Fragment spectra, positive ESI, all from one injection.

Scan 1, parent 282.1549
strong (>30%): 88.0759 97.0286 [C5H5O2+ loss of C6H19NO5] 111.0443 [C6H7O2+ loss of C5H17NO5] 127.0394 [C6H7O3+ loss of C5H17NO4] 169.0498 [C8H9O4+ loss of C3H15NO3] 197.0448 215.0554 233.0662 246.1319 264.1440 [C11H22NO6+ loss of H2O] 265.1195
medium (5-30%): 109.0287 [C6H5O2+ loss of C5H19NO5] 141.0551 [C7H9O3+ loss of C4H15NO4] 155.0342 [C7H7O4+ loss of C4H17NO3]
Annotation: Tentative composition C11H24NO7+. A better scan would help confirm this. tR 1.7 min.

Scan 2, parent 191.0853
strong (>30%): 105.0482 [C3H9N2S+ loss of C4H6O2] 191.0849 [C7H15N2O2S+ precursor]
medium (5-30%): 85.0286 [C4H5O2+ loss of C3H10N2S] 87.0442 [C4H7O2+ loss of C3H8N2S] 88.0217 [C3H6NS+ loss of C4H9NO2] 99.0441 [C5H7O2+ loss of C2H8N2S] 101.0599 [C5H9O2+ loss of C2H6N2S] 127.0392
weak (<5%): 75.0445 [C3H7O2+ loss of C4H8N2S] 81.0338 [C5H5O+ loss of C2H10N2OS] 97.0286 [C5H5O2+ loss of C2H10N2S] 111.0441 [C6H7O2+ loss of CH8N2S] 113.0597 [C6H9O2+ loss of CH6N2S] 172.9556
Annotation: Likely formula C7H14N2O2S ([M+H]+, ion C7H15N2O2S+). tR 1.8 min.

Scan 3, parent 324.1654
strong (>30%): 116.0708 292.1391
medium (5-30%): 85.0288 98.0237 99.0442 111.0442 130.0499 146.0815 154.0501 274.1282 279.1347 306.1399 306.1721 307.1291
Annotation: Losses from the precursor: CH4O to 292.1391. Formula candidates: C13H26NO8+, score 0.61. Assuming C13H26NO8+: main product ions: 292.1391 C12H22NO7+, 274.1282 C12H20NO6+, 154.0501 C7H8NO3+, 111.0442 C6H7O2+, 99.0442 C5H7O2+, 85.0288 C4H5O2+. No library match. tR 1.7 min.

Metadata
Source given for the study: environmental samples
MS platform: Q Exactive
Preparation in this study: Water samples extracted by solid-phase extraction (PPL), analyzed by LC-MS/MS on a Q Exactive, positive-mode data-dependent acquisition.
Setting: coral reef, Moorea
Extract: solid-phase extraction (PPL)
Material: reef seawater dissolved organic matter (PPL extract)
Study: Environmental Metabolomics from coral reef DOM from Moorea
